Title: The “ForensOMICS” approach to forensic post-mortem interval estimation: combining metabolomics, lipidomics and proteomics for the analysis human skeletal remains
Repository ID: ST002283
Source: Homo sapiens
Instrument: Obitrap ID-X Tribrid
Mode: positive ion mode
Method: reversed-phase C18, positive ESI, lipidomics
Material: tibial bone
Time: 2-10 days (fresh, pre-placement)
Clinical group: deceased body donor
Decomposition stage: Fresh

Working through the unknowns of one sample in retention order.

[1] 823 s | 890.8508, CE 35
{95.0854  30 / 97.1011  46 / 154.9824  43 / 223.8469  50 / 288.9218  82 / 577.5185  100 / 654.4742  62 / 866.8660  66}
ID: Composition C57H112NO5+; not identified further. A better scan would help confirm this. Some main peaks are unassigned, so the spectrum may be mixed.

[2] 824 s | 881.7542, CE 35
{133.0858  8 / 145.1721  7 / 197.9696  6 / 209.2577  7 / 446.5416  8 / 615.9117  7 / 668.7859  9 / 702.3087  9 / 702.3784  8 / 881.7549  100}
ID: Best ion formula, uncertain: C57H101O6+. A better scan would help confirm this. The spectrum may be mixed.

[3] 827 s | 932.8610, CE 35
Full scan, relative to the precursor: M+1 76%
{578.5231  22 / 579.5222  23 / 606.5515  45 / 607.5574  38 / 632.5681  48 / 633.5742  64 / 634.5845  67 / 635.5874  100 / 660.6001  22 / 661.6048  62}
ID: Composition C59H114NO6+; not identified further.

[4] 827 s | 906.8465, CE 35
{95.0852  14 C7H11+ / 109.1008  10 C8H13+ / 577.5182  29 C37H69O4+ / 579.5331  10 C37H71O4+ / 589.4820  12 / 605.5491  100 C39H73O4+ / 606.5512  13 / 607.5637  50 C39H75O4+ / 615.4984  13 / 633.5809  19 C41H77O4+}
ID: Best ion formula, uncertain: C57H112NO6+. The spectrum may be mixed.

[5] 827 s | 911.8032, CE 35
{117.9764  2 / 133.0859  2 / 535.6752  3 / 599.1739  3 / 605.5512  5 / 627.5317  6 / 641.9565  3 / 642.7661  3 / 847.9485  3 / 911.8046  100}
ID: Composition C57H108NaO6+; not identified further. This ion alone may not settle the call. The spectrum may be mixed.

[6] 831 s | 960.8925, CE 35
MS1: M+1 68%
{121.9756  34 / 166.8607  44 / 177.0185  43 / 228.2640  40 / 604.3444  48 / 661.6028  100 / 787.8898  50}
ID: Best ion formula, uncertain: C61H118NO6+.

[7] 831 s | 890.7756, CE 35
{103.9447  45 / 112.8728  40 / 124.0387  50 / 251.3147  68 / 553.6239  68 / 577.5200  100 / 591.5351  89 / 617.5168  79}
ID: Best ion formula, uncertain: C55H104NO7+. A better scan would help confirm this.

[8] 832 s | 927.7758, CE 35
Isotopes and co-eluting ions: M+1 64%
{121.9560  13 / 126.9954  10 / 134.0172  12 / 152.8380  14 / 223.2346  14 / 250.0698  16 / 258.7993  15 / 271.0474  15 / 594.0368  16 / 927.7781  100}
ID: Composition C57H108KO6+; not identified further. This ion alone may not settle the call.

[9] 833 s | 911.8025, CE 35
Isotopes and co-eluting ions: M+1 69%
{95.0852  1 C7H11+ / 109.1008  1 C8H13+ / 295.9653  1 / 577.5228  1 / 599.5033  1 / 605.5494  4 C39H73O4+ / 607.5667  2 C39H75O4+ / 627.5319  4 C39H72NaO4+ / 629.5472  2 / 911.8029  100 C57H108NaO6+ precursor}
ID: Ion C57H108NaO6+, likely [M+Na]+ of C57H108O6; structure open.

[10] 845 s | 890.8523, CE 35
{97.1011  8 C7H13+ / 563.5391  29 C37H71O3+ / 573.4866  7 / 577.5180  10 C37H69O4+ / 589.5569  9 / 591.5706  100 C39H75O3+ / 603.5350  19 / 617.5074  9 / 617.5890  9 / 631.5649  10}
ID: Best ion formula, uncertain: C57H112NO5+.

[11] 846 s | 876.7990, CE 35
{95.0852  8 C7H11+ / 117.0908  7 C6H13O2+ / 133.0855  43 / 177.1117  19 / 221.1382  5 / 313.3093  13 C20H41O2+ / 357.3360  10 C22H45O3+ / 577.5178  100 C37H69O4+ / 603.5337  62 C39H71O4+ / 859.6328  23}
ID: Ion C55H106NO6+, likely [M+NH4]+ of C55H102O6; structure open. A better scan would help confirm this. The spectrum may be mixed.

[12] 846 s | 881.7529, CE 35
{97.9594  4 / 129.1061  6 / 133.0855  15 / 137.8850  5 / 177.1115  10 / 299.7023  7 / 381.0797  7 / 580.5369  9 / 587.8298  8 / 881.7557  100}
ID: Best ion formula, uncertain: C55H102NaO6+. This ion alone may not settle the call. The spectrum may be mixed.

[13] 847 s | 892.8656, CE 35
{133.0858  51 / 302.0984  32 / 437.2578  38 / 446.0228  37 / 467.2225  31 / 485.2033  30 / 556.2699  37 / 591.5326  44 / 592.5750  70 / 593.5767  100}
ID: Best ion formula, uncertain: C57H114NO5+. A better scan would help confirm this.

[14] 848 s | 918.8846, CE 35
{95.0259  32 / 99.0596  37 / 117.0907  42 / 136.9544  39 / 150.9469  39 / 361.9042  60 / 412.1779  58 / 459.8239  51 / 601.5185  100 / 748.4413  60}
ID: Best ion formula, uncertain: C59H116NO5+. A better scan would help confirm this. Some main peaks are unassigned, so the spectrum may be mixed.

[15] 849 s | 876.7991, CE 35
{95.0854  8 C7H11+ / 133.0857  44 / 177.1121  22 / 265.2524  7 C18H33O+ / 313.3099  14 C20H41O2+ / 357.3374  6 / 576.5046  6 / 577.5182  100 C37H69O4+ / 603.5347  61 C39H71O4+ / 859.6360  20}
ID: Ion C55H106NO6+, likely [M+NH4]+ of C55H102O6; structure open. Likely class: Glycerolipids. A better scan would help confirm this. The spectrum may be mixed.

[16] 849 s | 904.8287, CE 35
{117.0909  17 C6H13O2+ / 133.0857  100 / 177.1120  44 / 221.1385  13 / 341.3420  27 C22H45O2+ / 385.3683  28 C24H49O3+ / 603.5341  22 C39H71O4+ / 604.5386  15 / 605.5480  36 C39H73O4+ / 887.6657  49}
ID: Best ion formula, uncertain: C57H110NO6+. The spectrum may be mixed.

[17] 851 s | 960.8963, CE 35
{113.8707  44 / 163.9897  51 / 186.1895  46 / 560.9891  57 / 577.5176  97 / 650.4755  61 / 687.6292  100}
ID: Best ion formula, uncertain: C61H118NO6+.

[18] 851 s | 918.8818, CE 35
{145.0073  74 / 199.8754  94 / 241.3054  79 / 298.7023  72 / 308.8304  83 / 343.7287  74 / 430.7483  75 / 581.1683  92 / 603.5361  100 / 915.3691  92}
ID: Best ion formula, uncertain: C59H116NO5+. A better scan would help confirm this. Some main peaks are unassigned, so the spectrum may be mixed.

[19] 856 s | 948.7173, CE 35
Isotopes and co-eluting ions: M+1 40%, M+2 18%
{117.0908  12 C6H13O2+ / 133.0856  100 / 134.0892  11 / 175.0963  14 C8H15O4+ / 177.1119  48 / 192.9206  13 / 194.9158  10 / 197.8136  10 / 341.3414  16 C22H45O2+ / 932.6931  45}
ID: Tentatively CCCCCCCCCCCCCCCCCCOCCOCCOCCOCCOCCOCCOCCOCCOCCOCCOCCOCCOCCOCCOCCO or a related isomer (C48H98O16, [M+NH4]+).
Chance of each structure for C48H98O16 [M+NH4]+: 0.33 CCCCCCCCCCCCCCCCCCOCCOCCOCCOCCOCCOCCOCCOCCOCCOCCOCCOCCOCCOCCOCCO; 0.67 not listed

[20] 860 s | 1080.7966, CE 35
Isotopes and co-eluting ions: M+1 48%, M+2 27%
{117.0910  24 C6H13O2+ / 133.0857  100 / 158.1464  16 / 177.1122  37 / 192.8053  16 / 341.2472  18 C23H33O2+ / 341.3405  23 C22H45O2+ / 374.1341  19 C20H22O7+• / 912.0524  21 / 1064.7716  51}
ID: Tentatively CCCCCCCCCCCCCCCCCCOCCOCCOCCOCCOCCOCCOCCOCCOCCOCCOCCOCCOCCOCCOCCOCCOCCOCCO or a related isomer (C54H110O19, [M+NH4]+).
Chance of each structure for C54H110O19 [M+NH4]+: 0.30 CCCCCCCCCCCCCCCCCCOCCOCCOCCOCCOCCOCCOCCOCCOCCOCCOCCOCCOCCOCCOCCOCCOCCOCCO; 0.70 not listed

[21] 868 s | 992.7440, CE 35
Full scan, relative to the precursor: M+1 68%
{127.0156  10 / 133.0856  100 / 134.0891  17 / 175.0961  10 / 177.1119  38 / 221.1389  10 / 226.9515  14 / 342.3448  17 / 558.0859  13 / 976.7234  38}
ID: No confident formula. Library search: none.

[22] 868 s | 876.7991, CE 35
{117.0906  11 C6H13O2+ / 133.0856  46 / 177.1118  22 / 221.1386  7 / 313.3097  11 C20H41O2+ / 357.3362  8 C22H45O3+ / 576.5070  8 / 577.5184  100 C37H69O4+ / 603.5345  54 C39H71O4+ / 859.6346  22}
ID: Best ion formula, uncertain: C55H106NO6+. The spectrum may be mixed.

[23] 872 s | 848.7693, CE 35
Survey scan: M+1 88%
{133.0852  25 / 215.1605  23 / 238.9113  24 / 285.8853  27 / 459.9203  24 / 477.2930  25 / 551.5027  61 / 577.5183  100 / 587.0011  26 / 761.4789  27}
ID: Best ion formula, uncertain: C53H102NO6+.

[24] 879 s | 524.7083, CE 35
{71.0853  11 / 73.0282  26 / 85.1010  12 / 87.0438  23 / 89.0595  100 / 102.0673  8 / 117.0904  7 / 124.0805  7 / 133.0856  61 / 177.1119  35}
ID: Small ions: 89.0595 C4H9O2+, 87.0438 C4H7O2+, 85.1010 C6H13+, 73.0282 C3H5O2+, 71.0853 C5H11+. Possible markers: 89.0595 (polyethylene glycol unit). No confident formula. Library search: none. The spectrum may be mixed.

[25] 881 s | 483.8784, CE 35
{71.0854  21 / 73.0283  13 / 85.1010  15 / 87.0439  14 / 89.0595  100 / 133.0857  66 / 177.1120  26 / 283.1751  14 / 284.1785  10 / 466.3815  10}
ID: Small ions: 89.0595 C4H9O2+, 87.0439 C4H7O2+, 85.1010 C6H13+, 73.0283 C3H5O2+, 71.0854 C5H11+. Possible markers: 89.0595 (polyethylene glycol unit). No confident formula. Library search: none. The spectrum may be mixed.

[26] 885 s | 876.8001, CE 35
{95.0853  15 C7H11+ / 109.1009  11 C8H13+ / 133.0857  47 / 135.1166  11 C10H15+ / 177.1120  21 / 265.2525  12 C18H33O+ / 313.3105  16 C20H41O2+ / 577.5182  100 C37H69O4+ / 603.5342  72 C39H71O4+ / 859.6332  19}
ID: Ion C55H106NO6+, likely [M+NH4]+ of C55H102O6; structure open. A better scan would help confirm this. The spectrum may be mixed.

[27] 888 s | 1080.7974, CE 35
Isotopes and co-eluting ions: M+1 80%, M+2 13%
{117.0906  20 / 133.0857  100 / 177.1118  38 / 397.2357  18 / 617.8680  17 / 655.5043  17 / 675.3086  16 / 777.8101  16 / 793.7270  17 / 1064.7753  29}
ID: Best ion formula, uncertain: C54H114NO19+. A better scan would help confirm this.

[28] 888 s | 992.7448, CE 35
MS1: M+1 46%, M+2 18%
{117.0910  15 C6H13O2+ / 133.0857  100 / 177.1120  55 / 221.1381  22 C10H21O5+ / 320.0945  14 / 341.3423  14 / 342.3423  15 / 386.3698  16 / 567.9521  13 / 976.7230  52}
ID: Tentatively CCCCCCCCCCCCCCCCCCOCCOCCOCCOCCOCCOCCOCCOCCOCCOCCOCCOCCOCCOCCOCCOCCO or a related isomer (C50H102O17, [M+NH4]+).
Chance of each structure for C50H102O17 [M+NH4]+: 0.26 CCCCCCCCCCCCCCCCCCOCCOCCOCCOCCOCCOCCOCCOCCOCCOCCOCCOCCOCCOCCOCCOCCO; 0.05 CC(C)CCCCCCCCCCCCCCCOCCOCCOCCOCCOCCOCCOCCOCCOCCOCCOCCOCCOCCOCCOCCOCCO; 0.03 CCCCCCCCCCCCCCCCCCCOCC(CO)OCCOCCOCCOCCOCCOCCOCCOCCOCCOCCOCCOCCOCCOCCO (in silico); 0.66 not listed

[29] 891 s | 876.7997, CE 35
{95.0853  8 C7H11+ / 97.1010  7 C7H13+ / 117.0908  8 C6H13O2+ / 133.0857  30 / 177.1118  15 / 313.3099  14 C20H41O2+ / 577.5184  100 C37H69O4+ / 577.5671  9 / 603.5339  46 C39H71O4+ / 859.6350  21}
ID: Ion C55H106NO6+, likely [M+NH4]+ of C55H102O6; structure open. Likely class: Glycerolipids. A better scan would help confirm this. The spectrum may be mixed.
